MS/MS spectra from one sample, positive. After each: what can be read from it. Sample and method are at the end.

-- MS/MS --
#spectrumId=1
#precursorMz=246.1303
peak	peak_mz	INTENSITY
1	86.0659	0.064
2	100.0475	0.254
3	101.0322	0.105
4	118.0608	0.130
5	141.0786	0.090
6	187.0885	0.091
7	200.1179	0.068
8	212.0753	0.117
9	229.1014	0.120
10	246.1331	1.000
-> Neutral losses: NH3 to 229.1014. Observed at 0.5 min.

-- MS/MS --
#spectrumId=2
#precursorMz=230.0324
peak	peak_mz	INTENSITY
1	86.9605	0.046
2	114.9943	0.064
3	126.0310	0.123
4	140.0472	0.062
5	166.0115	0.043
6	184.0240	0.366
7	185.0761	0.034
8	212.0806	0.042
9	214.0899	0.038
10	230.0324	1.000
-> No confident match or formula. Observed at 0.6 min.

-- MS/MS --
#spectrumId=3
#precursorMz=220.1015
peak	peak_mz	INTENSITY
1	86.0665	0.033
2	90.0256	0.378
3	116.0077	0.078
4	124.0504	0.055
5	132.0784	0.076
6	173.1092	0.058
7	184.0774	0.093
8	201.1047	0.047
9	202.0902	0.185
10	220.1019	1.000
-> Neutral losses: H2O to 202.0902. Observed at 0.6 min.

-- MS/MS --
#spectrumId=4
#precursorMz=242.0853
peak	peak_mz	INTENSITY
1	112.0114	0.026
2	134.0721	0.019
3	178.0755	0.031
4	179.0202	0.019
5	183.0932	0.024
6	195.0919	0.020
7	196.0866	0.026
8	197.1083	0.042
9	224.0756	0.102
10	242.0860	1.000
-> Unknown. Observed at 0.6 min.

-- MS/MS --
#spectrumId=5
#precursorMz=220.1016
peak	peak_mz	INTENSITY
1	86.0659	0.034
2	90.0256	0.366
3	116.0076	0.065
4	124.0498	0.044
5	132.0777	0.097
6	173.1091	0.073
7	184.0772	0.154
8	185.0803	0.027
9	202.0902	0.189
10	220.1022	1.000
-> Neutral losses: H2O to 202.0902. Observed at 0.6 min.

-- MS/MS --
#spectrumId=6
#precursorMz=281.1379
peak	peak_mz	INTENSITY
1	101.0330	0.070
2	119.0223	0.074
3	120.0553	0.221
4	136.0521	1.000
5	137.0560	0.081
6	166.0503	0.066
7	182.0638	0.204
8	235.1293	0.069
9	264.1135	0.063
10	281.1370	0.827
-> Tentative formulas, best first: C11H17N6O3+ 0.60. Top candidate: [M+H]+ of C11H16N6O3. Under C11H17N6O3+: main product ions: 235.1293 C10H15N6O+, 166.0503 C8H8NO3+, 120.0553 C6H6N3+. Observed at 0.6 min.

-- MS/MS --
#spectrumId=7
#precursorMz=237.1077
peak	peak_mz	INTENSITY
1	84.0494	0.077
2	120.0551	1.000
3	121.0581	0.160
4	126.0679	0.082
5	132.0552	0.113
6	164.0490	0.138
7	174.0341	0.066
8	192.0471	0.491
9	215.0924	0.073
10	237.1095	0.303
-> By mass alone: 132.0552 C7H6N3+, 120.0551 C6H6N3+. Observed at 0.6 min.

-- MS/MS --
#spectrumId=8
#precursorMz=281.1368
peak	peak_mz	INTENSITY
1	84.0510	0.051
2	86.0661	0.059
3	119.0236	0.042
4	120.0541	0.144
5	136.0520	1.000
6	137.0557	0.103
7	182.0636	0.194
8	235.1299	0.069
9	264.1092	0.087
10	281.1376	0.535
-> Tentative formulas, best first: C11H25N2O2S2+ 0.24. Observed at 0.7 min.

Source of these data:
Organism or sample type: Homo sapiens
Acquired on: maXis
Study design: Evaluation of a fecal sampling kit by LC-MS, comparing swab storage solutions of 95% versus 100% ethanol. Kit components (swabs, solutions) and solvents were run as blanks alongside human fecal swab samples.
Run details: material: feces on swab; treatment: storage in 95% ethanol
Data set: 20200205 FecalKit LCMS Evaluation
